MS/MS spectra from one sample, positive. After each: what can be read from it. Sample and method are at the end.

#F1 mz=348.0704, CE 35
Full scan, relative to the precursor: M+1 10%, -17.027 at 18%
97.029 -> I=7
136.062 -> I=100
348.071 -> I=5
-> Tentatively adenosine 5'-monophosphate, Nc1ncnc2c1ncn2C1OC(COP(=O)(O)O)C(O)C1O (C10H14N5O7P, [M+H]+). Eluted at 6.3 min.
Structure candidates for C10H14N5O7P [M+H]+, most likely first: adenosine 5'-monophosphate, Nc1ncnc2c1ncn2C1OC(COP(=O)(O)O)C(O)C1O: 0.61; 2'-Adenylic acid, Nc1ncnc2c1ncn2C1OC(CO)C(O)C1OP(=O)(O)O: 0.06; none of these: 0.33
Peak formulas, by exact mass: 348.071 C10H15N5O7P+ precursor; 136.062 C5H6N5+; 97.029 C5H5O2+

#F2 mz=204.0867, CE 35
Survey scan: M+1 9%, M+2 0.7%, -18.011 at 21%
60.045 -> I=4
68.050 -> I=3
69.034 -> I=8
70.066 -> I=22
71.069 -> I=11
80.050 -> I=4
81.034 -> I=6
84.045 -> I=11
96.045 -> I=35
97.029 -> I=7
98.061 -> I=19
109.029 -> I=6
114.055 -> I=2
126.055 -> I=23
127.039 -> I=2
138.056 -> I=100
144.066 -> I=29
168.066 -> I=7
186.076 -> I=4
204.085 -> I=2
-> Likely N-acetylglucosamine, CC(=O)NC1C(O)OC(CO)C(O)C1O or a close isomer (C8H15NO6, [M+H-H2O]+). Class: Organooxygen compounds. Eluted at 6.3 min.
Structure candidates, most likely first: N-acetylglucosamine, CC(=O)NC1C(O)OC(CO)C(O)C1O as [M+H-H2O]+: 0.23; N-Acetyl-D-Mannosamine, CC(=O)NC(C=O)C(O)C(O)C(O)CO as [M+H-H2O]+: 0.12; CC(=O)NC1C2OCC(O2)C(O)C1O as [M+H]+: 0.10; CC(=O)NC1C(O)C(O)OC(CO)C1O as [M+H-H2O]+: 0.04; none of these: 0.51
Peak formulas, by exact mass: 204.085 C8H14NO5+ precursor; 186.076 C8H12NO4+ (loss of H2O); 168.066 C8H10NO3+ (loss of 2 H2O); 144.066 C6H10NO3+ (loss of C2H4O2); 138.056 C7H8NO2+ (loss of CH6O3); 126.055 C6H8NO2+ (loss of C2H6O3); 109.029 C6H5O2+ (loss of C2H9NO3); 98.061 C5H8NO+; 97.029 C5H5O2+; 96.045 C5H6NO+; 84.045 C4H6NO+; 81.034 C5H5O+; 70.066 C4H8N+; 69.034 C4H5O+; 60.045 C2H6NO+

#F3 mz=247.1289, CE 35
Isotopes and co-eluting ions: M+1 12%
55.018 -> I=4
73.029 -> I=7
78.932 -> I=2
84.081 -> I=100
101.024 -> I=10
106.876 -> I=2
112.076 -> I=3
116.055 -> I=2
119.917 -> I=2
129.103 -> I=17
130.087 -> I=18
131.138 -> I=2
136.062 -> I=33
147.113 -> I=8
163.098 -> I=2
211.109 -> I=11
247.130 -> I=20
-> Tentatively 6-amino-2-(3-carboxypropanoylamino)hexanoic acid, NCCCCC(NC(=O)CCC(=O)O)C(=O)O (C10H18N2O5, [M+H]+). Class: Carboxylic acids and derivatives. Eluted at 6.4 min.
Structure candidates for C10H18N2O5 [M+H]+, most likely first: 6-amino-2-(3-carboxypropanoylamino)hexanoic acid, NCCCCC(NC(=O)CCC(=O)O)C(=O)O: 0.69; none of these: 0.31
Peak formulas, by exact mass: 247.130 C10H19N2O5+ precursor; 211.109 C10H15N2O3+ (loss of 2 H2O); 147.113 C6H15N2O2+; 130.087 C6H12NO2+; 129.103 C6H13N2O+; 101.024 C4H5O3+; 84.081 C5H10N+; 73.029 C3H5O2+

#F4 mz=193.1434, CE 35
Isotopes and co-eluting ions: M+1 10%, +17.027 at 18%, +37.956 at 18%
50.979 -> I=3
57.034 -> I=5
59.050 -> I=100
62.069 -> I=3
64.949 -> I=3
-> C9H21O4+; most likely C9H20O4 as [M+H]+. No structure assigned. Eluted at 6.3 min.
Structure candidates for C9H20O4 [M+H]+, most likely first: 2-[2-(2-hydroxypropoxy)propoxy]propan-1-ol, CC(O)COC(C)COC(C)CO: 0.30; 2-[2-(3-hydroxypropoxy)propoxy]propan-1-ol, CC(CO)OCC(C)OCCCO: 0.06; CC(CO)OCCCOCCCO (in silico): 0.03; none of these: 0.61
Peak formulas, by exact mass: 59.050 C3H7O+; 57.034 C3H5O+

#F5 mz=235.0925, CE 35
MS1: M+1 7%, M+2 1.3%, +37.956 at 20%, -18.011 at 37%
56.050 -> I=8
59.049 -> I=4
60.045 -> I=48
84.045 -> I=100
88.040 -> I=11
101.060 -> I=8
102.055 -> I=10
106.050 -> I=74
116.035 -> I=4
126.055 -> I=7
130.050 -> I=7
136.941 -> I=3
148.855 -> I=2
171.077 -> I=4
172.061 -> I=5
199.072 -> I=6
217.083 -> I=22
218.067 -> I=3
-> [M+H]+ of C8H14N2O6; a weak lead is H-glu-ser-oh, NC(CCC(=O)O)C(=O)NC(CO)C(=O)O or something close to it. Class: Carboxylic acids and derivatives. Eluted at 6.2 min.
Structure candidates for C8H14N2O6 [M+H]+, most likely first: H-glu-ser-oh, NC(CCC(=O)O)C(=O)NC(CO)C(=O)O: 0.70; NC(CCC(=O)NC(CO)C(=O)O)C(=O)O: 0.03; none of these: 0.27
Peak formulas, by exact mass: 217.083 C8H13N2O5+ (loss of H2O); 199.072 C8H11N2O4+ (loss of 2 H2O); 172.061 C7H10NO4+ (loss of CH5NO2); 130.050 C5H8NO3+; 126.055 C6H8NO2+; 106.050 C3H8NO3+; 102.055 C4H8NO2+; 101.060 C5H9O2+; 88.040 C3H6NO2+; 84.045 C4H6NO+; 60.045 C2H6NO+; 56.050 C3H6N+

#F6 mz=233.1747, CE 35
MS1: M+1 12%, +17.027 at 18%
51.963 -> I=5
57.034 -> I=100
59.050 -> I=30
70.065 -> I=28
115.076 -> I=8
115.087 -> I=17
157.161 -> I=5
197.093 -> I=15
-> No confident match or formula. Eluted at 6.3 min.

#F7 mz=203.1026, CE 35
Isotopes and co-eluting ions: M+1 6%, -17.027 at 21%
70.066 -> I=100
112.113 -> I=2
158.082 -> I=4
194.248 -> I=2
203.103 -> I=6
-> Tentative composition C8H15N2O4+. Eluted at 6.3 min.
Peak formulas, by exact mass: 203.103 C8H15N2O4+ precursor; 158.082 C7H12NO3+ (loss of CH3NO); 70.066 C4H8N+

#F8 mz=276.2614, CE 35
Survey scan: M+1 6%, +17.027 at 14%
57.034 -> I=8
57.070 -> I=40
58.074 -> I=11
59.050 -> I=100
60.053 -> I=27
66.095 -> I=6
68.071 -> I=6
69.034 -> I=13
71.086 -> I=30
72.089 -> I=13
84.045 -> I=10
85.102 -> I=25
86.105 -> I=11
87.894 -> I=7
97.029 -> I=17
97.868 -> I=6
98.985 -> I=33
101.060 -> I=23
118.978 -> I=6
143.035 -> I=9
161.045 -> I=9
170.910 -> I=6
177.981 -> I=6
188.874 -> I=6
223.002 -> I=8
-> C16H35O3+; most likely C16H34O3 as [M+H]+. No structure assigned. What was isolated is the M+1 isotope of that ion. Eluted at 6.3 min.

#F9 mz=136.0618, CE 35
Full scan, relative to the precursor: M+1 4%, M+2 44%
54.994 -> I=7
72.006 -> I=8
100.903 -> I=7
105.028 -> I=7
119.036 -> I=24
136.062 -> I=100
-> Ion formula C5H6N5+; adduct and structure open. Possibly formed in the source. Eluted at 6.3 min.

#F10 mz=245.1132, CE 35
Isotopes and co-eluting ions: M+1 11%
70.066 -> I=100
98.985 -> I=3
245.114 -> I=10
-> Tentative composition C10H17N2O5+. Class: Carboxylic acids and derivatives. Eluted at 6.3 min.
Structure candidates for C10H16N2O5 [M+H]+, most likely first: Prolylglutamic acid, O=C(O)CCC(NC(=O)C1CCCN1)C(=O)O: 0.11; none of these: 0.89
Peak formulas, by exact mass: 245.114 C10H17N2O5+ precursor; 70.066 C4H8N+

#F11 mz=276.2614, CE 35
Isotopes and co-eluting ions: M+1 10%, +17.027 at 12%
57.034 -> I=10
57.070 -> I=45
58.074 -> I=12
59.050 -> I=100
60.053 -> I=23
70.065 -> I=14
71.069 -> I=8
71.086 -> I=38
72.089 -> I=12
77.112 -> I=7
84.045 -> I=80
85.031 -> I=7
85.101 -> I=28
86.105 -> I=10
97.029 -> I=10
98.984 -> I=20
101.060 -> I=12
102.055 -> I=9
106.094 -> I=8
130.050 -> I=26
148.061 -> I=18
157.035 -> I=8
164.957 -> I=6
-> Unknown. Eluted at 6.3 min.

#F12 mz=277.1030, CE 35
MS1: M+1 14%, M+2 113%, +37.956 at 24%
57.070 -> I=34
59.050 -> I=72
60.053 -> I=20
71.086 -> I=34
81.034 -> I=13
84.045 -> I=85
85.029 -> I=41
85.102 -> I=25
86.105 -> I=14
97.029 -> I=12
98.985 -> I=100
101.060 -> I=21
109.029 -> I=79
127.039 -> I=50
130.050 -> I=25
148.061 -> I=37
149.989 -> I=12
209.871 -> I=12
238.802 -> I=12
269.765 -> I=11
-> C10H17N2O7+; most likely C10H16N2O7 as [M+H]+. No structure assigned. Class: Carboxylic acids and derivatives. Eluted at 6.3 min.
Structure candidates for C10H16N2O7 [M+H]+, most likely first: .gamma.-Glutamyl-L-glutamic Acid, NC(CCC(=O)NC(CCC(=O)O)C(=O)O)C(=O)O: 0.22; Glu-glu, NC(CCC(=O)O)C(=O)NC(CCC(=O)O)C(=O)O: 0.08; none of these: 0.70
Peak formulas, by exact mass: 148.061 C5H10NO4+; 130.050 C5H8NO3+; 127.039 C6H7O3+; 109.029 C6H5O2+; 101.060 C5H9O2+; 97.029 C5H5O2+; 85.102 C6H13+; 85.029 C4H5O2+; 84.045 C4H6NO+; 81.034 C5H5O+; 71.086 C5H11+; 59.050 C3H7O+; 57.070 C4H9+

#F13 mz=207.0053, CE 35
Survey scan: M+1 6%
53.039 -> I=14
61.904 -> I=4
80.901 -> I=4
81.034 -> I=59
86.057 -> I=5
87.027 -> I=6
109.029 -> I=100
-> Tentative composition C8H8KO4+. This ion alone may not settle the call. Eluted at 6.3 min.
Peak formulas, by exact mass: 109.029 C6H5O2+ (loss of C2H3KO2); 81.034 C5H5O+; 53.039 C4H5+

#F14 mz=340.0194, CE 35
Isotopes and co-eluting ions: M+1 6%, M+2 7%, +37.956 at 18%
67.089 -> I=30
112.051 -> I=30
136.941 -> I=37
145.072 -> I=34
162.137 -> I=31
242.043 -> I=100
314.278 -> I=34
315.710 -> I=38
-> Tentative composition C8H16KNO9P+. This ion alone may not settle the call. Some main peaks are unassigned, so the spectrum may be mixed. Eluted at 6.3 min.

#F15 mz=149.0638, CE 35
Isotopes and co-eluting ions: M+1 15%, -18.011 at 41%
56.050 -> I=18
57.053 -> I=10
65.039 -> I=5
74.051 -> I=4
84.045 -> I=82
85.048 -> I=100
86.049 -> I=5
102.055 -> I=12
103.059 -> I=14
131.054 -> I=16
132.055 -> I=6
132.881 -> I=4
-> Ion formula C5H10NO4+; adduct and structure open. What was isolated is the M+1 isotope of that ion. Eluted at 6.3 min.

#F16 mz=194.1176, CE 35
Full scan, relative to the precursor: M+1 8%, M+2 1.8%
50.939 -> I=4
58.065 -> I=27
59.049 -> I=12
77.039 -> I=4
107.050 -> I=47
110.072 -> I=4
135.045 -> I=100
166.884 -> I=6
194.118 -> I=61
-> C11H16NO2+; most likely C11H16NO2 as [M]+. No structure assigned. Eluted at 6.3 min.
Structure candidates for C11H16NO2 [M]+, most likely first: (4-carboxyphenyl)methyl-trimethylazanium, C[N+](C)(C)Cc1ccc(C(=O)O)cc1: 0.56; (3-carboxyphenyl)methyl-trimethylazanium, C[N+](C)(C)Cc1cccc(C(=O)O)c1: 0.06; none of these: 0.38
Peak formulas, by exact mass: 194.118 C11H16NO2+ precursor; 135.045 C8H7O2+ (loss of C3H9N); 107.050 C7H7O+ (loss of C4H9NO); 77.039 C6H5+; 59.049 C3H7O+; 58.065 C3H8N+

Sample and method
Species: Vibrio cholerae
Acquired on: Thermo Fusion Orbitrap
Sample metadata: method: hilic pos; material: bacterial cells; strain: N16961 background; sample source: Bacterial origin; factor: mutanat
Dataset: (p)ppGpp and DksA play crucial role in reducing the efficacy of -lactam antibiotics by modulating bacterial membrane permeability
